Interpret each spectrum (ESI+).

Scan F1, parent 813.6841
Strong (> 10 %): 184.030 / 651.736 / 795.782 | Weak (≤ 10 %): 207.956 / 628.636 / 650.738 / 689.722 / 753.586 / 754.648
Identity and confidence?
Tentative composition C47H94N2O6P+. This scan alone may not settle the call. Eluted at 3720 s.

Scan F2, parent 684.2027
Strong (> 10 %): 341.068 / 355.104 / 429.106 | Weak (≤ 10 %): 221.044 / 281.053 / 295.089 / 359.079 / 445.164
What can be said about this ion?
Likely siloxane background ion. This scan alone may not settle the call. Eluted at 3675 s.

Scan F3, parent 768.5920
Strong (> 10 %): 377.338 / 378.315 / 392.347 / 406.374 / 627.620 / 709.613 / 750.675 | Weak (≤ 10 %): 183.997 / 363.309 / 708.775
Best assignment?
Tentative composition C44H83NO7P+. This scan alone may not settle the call. Eluted at 3666 s.

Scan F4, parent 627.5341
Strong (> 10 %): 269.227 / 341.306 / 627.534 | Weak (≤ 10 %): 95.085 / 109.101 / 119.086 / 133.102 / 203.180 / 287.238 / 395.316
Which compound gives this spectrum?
Tentative composition C41H71O4+. Likely class: Glycerolipids. Eluted at 3715 s.
Peaks:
627.534 C41H71O4+ precursor
395.316 C24H43O4+
341.306 C21H41O3+
287.238 C20H31O+
269.227 C20H29+
203.180 C15H23+
133.102 C10H13+
119.086 C9H11+
109.101 C8H13+
95.085 C7H11+

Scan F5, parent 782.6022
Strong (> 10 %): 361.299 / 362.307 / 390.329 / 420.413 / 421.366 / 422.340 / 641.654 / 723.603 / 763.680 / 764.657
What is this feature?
Tentative composition C45H85NO7P+. This scan alone may not settle the call. Eluted at 3672 s.

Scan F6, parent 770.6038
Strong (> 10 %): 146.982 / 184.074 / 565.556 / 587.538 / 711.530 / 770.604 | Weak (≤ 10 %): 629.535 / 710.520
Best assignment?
Tentative composition C42H86NNaO7P+. Eluted at 3678 s.
Peaks:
770.604 C42H86NNaO7P+ precursor
711.530 C39H77NaO7P+ (loss of C3H9N)
565.556 C37H73O3+
146.982 C2H5NaO4P+

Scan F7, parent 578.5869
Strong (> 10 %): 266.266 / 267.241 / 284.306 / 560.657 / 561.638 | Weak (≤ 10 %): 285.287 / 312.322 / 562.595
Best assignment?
Composition C38H76NO2+; not identified further. This scan alone may not settle the call. Some main peaks are unassigned, so the spectrum may be mixed. Eluted at 3728 s.

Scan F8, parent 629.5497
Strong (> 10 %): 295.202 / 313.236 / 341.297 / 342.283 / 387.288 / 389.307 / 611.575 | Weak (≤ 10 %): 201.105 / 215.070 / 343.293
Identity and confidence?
Composition C41H73O4+; not identified further. This scan alone may not settle the call. Eluted at 3712 s.

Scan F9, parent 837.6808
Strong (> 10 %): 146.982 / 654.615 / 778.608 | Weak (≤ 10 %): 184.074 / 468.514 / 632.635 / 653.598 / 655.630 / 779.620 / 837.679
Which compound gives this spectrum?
Likely the lipid SM 42:1;O2 (C47H95N2O6P, [M+Na]+). Eluted at 3725 s.
Peaks:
837.679 C47H95N2NaO6P+ precursor
778.608 C44H86NNaO6P+ (loss of C3H9N)
654.615 C42H81NNaO2+
146.982 C2H5NaO4P+

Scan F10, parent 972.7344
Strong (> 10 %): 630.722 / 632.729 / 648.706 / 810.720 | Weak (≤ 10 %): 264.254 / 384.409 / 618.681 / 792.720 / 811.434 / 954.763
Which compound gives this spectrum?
Composition C54H102NO13+; not identified further. This scan alone may not settle the call. Eluted at 3698 s.

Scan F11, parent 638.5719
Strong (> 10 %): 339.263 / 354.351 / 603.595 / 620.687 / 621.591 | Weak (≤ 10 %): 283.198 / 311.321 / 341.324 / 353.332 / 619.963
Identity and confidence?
Likely inorganic or metal-containing ion. Eluted at 3692 s.

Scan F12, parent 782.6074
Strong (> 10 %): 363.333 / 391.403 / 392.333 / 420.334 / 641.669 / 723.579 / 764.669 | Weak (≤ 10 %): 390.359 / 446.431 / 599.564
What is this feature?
Tentative composition C45H85NO7P+. Eluted at 3734 s.

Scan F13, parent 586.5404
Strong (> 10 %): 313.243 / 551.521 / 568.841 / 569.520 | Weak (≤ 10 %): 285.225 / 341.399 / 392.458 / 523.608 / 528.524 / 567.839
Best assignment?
Tentative composition C35H72NO5+. Eluted at 3662 s.

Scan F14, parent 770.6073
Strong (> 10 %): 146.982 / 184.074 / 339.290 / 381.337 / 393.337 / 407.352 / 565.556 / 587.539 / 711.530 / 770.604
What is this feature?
Tentative composition C42H86NNaO7P+. Likely class: Glycerophospholipids. Eluted at 3738 s.
Peaks:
770.604 C42H86NNaO7P+ precursor
711.530 C39H77NaO7P+ (loss of C3H9N)
565.556 C37H73O3+
407.352 C26H47O3+
393.337 C25H45O3+
381.337 C24H45O3+
339.290 C21H39O3+
146.982 C2H5NaO4P+

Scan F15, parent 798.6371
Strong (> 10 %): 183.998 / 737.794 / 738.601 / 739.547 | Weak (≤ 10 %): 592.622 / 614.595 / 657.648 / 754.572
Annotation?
Tentative composition C46H89NO7P+. This scan alone may not settle the call. Some main peaks are unassigned, so the spectrum may be mixed. Eluted at 3690 s.

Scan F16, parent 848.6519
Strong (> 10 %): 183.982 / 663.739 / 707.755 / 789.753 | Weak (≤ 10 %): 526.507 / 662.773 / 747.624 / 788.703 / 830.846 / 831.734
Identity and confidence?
Tentative composition C48H92NNaO7P+. This ion alone may not settle the call. Some main peaks are unassigned, so the spectrum may be mixed. Eluted at 3693 s.

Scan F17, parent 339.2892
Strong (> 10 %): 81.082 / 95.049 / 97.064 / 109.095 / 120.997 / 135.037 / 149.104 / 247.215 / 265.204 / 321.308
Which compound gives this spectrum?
Composition C21H39O3+; not identified further. This scan alone may not settle the call. Some main peaks are unassigned, so the spectrum may be mixed. Eluted at 3686 s.

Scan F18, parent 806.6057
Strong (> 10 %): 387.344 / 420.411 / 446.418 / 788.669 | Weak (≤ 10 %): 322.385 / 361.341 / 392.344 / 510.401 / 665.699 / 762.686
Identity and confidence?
Composition C47H85NO7P+; not identified further. This scan alone may not settle the call. Some main peaks are unassigned, so the spectrum may be mixed. Eluted at 3701 s.

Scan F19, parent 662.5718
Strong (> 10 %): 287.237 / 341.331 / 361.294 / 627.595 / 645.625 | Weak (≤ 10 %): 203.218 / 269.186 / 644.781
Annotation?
Composition C41H76NO5+; not identified further. This scan alone may not settle the call. Eluted at 3702 s.

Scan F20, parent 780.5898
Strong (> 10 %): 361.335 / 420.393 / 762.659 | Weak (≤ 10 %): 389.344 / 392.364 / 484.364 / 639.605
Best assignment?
Tentative composition C45H83NO7P+. Eluted at 3680 s.

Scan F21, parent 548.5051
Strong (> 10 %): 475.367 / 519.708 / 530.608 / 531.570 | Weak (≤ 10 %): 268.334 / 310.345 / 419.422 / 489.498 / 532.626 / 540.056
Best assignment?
Tentative composition C35H66NO3+. This scan alone may not settle the call. Some main peaks are unassigned, so the spectrum may be mixed. Eluted at 3741 s.

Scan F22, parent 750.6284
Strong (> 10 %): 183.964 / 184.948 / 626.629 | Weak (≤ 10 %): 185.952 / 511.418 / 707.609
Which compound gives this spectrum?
Tentative composition C42H87NO7P+. What was isolated is the M+2 isotope of that ion. Eluted at 3674 s.

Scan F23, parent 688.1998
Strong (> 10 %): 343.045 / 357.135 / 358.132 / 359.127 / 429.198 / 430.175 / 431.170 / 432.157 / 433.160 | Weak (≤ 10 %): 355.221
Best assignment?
Formula candidates: C34H35NNaO13+ (88% of fragment height). Eluted at 3680 s.

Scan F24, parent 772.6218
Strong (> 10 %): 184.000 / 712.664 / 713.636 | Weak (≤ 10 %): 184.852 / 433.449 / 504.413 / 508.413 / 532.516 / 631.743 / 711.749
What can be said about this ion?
Tentatively the lipid PC O-36:2 (C44H86NO7P, [M+H]+). This ion alone may not settle the call. Eluted at 3725 s.
Peaks:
184.000 C3H7NO6P+

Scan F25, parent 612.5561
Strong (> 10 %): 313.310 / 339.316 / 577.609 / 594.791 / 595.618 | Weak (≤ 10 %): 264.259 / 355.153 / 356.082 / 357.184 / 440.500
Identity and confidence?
Tentative composition C37H74NO5+. Some main peaks are unassigned, so the spectrum may be mixed. Eluted at 3673 s.

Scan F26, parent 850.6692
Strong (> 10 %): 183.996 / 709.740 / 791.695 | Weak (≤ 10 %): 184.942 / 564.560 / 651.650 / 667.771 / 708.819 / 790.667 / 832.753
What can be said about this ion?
Tentative composition C50H93NO7P+. Eluted at 3713 s.

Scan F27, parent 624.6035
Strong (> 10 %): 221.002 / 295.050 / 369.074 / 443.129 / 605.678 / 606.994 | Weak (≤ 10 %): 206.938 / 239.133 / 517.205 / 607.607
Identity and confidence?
Likely siloxane background ion. This scan alone may not settle the call. Eluted at 3707 s.

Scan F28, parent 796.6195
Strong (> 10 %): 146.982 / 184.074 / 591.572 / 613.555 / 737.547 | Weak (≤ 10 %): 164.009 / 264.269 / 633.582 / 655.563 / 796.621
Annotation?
Tentative composition C44H88NNaO7P+. Likely class: Glycerophospholipids. Eluted at 3744 s.
Peaks:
796.621 C44H88NNaO7P+ precursor
737.547 C41H79NaO7P+ (loss of C3H9N)
591.572 C39H75O3+
146.982 C2H5NaO4P+

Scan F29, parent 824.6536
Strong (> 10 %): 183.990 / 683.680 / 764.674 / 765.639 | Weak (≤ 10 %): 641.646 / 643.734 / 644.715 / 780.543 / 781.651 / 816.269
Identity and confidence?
Tentative composition C48H91NO7P+. This scan alone may not settle the call. Eluted at 3709 s.

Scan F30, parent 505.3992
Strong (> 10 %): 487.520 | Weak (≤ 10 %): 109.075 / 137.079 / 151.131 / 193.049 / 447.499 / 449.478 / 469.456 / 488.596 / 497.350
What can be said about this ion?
Tentative composition C30H53N2O4+. This scan alone may not settle the call. Eluted at 3731 s.

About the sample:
Source: Homo sapiens
Acquired on: LTQ Orbitrap Velos
Study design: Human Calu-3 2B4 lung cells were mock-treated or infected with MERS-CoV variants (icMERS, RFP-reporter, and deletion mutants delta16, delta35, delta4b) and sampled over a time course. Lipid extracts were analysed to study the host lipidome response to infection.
Method: lipidomics, positive mode
Material: Calu-3 2B4 cells
Treatment: MERS-CoV delta16 mutant infection
Time: 0 hours
Title: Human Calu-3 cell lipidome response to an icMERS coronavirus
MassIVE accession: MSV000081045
